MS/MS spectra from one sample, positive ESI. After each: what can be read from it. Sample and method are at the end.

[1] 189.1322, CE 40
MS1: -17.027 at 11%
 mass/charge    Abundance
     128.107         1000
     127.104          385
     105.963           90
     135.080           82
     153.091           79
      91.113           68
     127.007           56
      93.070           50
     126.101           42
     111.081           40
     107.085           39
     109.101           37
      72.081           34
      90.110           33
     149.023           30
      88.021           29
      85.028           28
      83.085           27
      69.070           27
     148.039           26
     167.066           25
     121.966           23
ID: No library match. No formula scored well. Elutes at 5.8 min.

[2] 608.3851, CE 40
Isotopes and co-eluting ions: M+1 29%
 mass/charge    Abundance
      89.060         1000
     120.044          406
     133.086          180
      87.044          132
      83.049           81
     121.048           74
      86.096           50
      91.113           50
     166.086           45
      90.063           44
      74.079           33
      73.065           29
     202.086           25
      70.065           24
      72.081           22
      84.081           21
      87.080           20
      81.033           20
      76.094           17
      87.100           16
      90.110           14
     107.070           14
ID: Tentative composition C26H58NO14+. Likely class: Organooxygen compounds. Estimated probability 0.75. Elutes at 5.8 min.
Peak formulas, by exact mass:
- 166.086 C9H12NO2+
- 133.086 C6H13O3+
- 89.060 C4H9O2+
- 87.044 C4H7O2+
- 83.049 C5H7O+

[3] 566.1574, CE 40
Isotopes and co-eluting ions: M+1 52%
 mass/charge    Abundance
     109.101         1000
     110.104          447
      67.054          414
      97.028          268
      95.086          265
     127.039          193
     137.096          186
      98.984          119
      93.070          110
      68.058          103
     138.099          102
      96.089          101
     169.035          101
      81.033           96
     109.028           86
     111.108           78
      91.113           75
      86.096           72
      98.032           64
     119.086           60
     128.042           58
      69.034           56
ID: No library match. No formula scored well. Low-mass fragments fit 137.096 C9H13O+, 127.039 C6H7O3+, 119.086 C9H11+, 109.101 C8H13+, 109.028 C6H5O2+, 97.028 C5H5O2+, 95.086 C7H11+, 93.070 C7H9+, 86.096 C5H12N+, 81.033 C5H5O+, 69.034 C4H5O+, 67.054 C5H7+. Elutes at 5.8 min.

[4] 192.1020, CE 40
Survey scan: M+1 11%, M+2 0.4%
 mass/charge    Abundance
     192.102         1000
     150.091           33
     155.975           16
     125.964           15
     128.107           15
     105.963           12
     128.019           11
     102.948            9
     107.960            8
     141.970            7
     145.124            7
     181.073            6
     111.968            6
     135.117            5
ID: Tentative composition C11H14NO2+. Elutes at 5.8 min.

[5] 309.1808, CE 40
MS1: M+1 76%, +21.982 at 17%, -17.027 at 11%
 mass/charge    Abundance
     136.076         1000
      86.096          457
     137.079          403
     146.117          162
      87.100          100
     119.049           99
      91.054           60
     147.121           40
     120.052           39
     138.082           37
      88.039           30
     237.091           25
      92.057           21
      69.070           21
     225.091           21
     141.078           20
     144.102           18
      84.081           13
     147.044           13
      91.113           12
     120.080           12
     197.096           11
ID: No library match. No formula scored well. Low-mass fragments fit 146.117 C7H16NO2+, 136.076 C8H10NO+, 91.054 C7H7+, 86.096 C5H12N+. Elutes at 5.8 min.

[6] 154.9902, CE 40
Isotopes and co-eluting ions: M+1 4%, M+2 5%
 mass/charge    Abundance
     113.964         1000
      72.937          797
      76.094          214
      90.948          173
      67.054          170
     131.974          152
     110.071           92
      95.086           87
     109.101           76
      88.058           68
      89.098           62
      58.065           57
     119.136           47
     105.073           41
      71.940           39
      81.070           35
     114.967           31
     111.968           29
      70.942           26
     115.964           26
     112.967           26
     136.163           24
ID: Likely inorganic or metal-containing ion. Estimated probability 0.80. Elutes at 5.8 min.

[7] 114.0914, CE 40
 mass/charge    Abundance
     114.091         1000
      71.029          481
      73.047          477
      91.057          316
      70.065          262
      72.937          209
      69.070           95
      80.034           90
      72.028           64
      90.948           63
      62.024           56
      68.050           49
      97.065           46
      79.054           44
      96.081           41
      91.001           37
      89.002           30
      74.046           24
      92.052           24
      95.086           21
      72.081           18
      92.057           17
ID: The ion is C6H12NO+. Much of the strong signal is not assigned to this ion. The spectrum may be mixed. Elutes at 5.8 min.

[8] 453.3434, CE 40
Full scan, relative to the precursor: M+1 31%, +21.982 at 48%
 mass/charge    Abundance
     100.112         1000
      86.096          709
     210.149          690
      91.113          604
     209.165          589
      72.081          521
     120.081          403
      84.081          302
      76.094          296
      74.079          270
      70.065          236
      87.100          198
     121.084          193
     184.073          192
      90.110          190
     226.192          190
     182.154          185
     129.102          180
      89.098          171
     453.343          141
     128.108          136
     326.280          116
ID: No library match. Candidate ion formulas, none certain: C24H45N4O4+ (69% of fragment height). Low-mass fragments fit 129.102 C6H13N2O+, 128.108 C7H14NO+, 120.081 C8H10N+, 100.112 C6H14N+, 86.096 C5H12N+, 84.081 C5H10N+, 72.081 C4H10N+, 70.065 C4H8N+. Elutes at 5.8 min.

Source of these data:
Organism: Caenorhabditis elegans
Extract: Unfractionated
Method: positive mode
Treatment: heat shock
Study: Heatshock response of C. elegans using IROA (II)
